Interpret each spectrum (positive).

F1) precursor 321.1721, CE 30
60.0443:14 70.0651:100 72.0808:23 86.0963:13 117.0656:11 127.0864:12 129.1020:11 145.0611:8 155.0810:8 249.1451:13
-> Low-mass fragments fit 129.1020 C6H13N2O+, 127.0864 C6H11N2O+, 117.0656 C4H9N2O2+, 86.0963 C5H12N+, 72.0808 C4H10N+, 70.0651 C4H8N+, 60.0443 C2H6NO+. No confident formula. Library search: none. Eluted at 1.8 min.

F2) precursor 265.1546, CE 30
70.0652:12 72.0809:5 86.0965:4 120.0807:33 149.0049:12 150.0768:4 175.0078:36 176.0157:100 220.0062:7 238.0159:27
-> Composition C14H21N2O3+; not identified further. Another ion of the same compound would help confirm this. Much of the strong signal is not assigned to this ion. Eluted at 2.0 min.

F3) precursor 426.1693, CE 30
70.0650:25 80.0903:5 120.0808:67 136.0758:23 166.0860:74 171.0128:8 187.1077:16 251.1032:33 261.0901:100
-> Ion formula probably C19H28N3O6S+. Eluted at 2.0 min.
Peaks:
  70.0650 C4H8N+
  120.0808 C8H10N+
  136.0758 C8H10NO+
  166.0860 C9H12NO2+
  187.1077 C8H15N2O3+
  251.1032 C12H15N2O4+
Chance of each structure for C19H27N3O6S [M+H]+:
  0.17 Glu-Met-Phe, CSCCC(NC(=O)C(N)CCC(=O)O)C(=O)NC(Cc1ccccc1)C(=O)O
  0.06 Met-Glu-Phe, CSCCC(N)C(=O)NC(CCC(=O)O)C(=O)NC(Cc1ccccc1)C(=O)O
  0.77 other

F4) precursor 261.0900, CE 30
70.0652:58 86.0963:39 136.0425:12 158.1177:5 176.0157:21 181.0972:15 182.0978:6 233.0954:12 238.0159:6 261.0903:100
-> Likely formula C10H16N2O4S ([M+H]+, ion C10H17N2O4S+). Class: Carboxylic acids and derivatives. The spectrum may be mixed. Eluted at 2.0 min.
Peaks:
  70.0652 C4H8N+
  86.0963 C5H12N+
  136.0425 C4H10NO2S+
  158.1177 C8H16NO2+
  176.0157 C9H6NOS+ (CH11NO3 lost)
  181.0972 C9H13N2O2+ (CH4O2S lost)
  233.0954 C9H17N2O3S+ (CO lost)
  261.0903 C10H17N2O4S+ precursor
Chance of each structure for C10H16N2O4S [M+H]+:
  0.20 CS(=O)(=O)CCC1NC(=O)C2CCCN2C1=O (in silico)
  0.80 other

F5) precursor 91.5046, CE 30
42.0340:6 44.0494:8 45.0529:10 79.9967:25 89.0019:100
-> No confident formula. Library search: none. Eluted at 2.1 min.

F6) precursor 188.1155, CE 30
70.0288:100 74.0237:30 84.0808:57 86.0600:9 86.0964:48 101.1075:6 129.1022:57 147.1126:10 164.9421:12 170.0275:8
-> Low-mass fragments fit 147.1126 C6H15N2O2+, 129.1022 C6H13N2O+, 86.0964 C5H12N+, 84.0808 C5H10N+. No confident formula. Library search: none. Eluted at 2.2 min.

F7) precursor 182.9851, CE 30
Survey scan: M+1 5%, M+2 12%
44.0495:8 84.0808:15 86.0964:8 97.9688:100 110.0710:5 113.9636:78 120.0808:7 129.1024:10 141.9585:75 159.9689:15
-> Reads as inorganic or metal-containing ion. Eluted at 2.4 min.

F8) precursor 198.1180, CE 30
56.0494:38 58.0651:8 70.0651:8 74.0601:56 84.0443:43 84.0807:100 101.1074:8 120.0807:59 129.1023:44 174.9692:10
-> No confident formula. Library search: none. Eluted at 2.6 min.

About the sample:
Organism: Lacticaseibacillus casei
Instrument: Thermo Orbitrap Exploris 120
Sample: medium: MRS; genotype: evolved strain; dose: 1.5 mM; material: bacterial cells; time: 2 hours; method: positive ion mode, reversed phase; treatment: hydrogen peroxide oxidative stress
Title: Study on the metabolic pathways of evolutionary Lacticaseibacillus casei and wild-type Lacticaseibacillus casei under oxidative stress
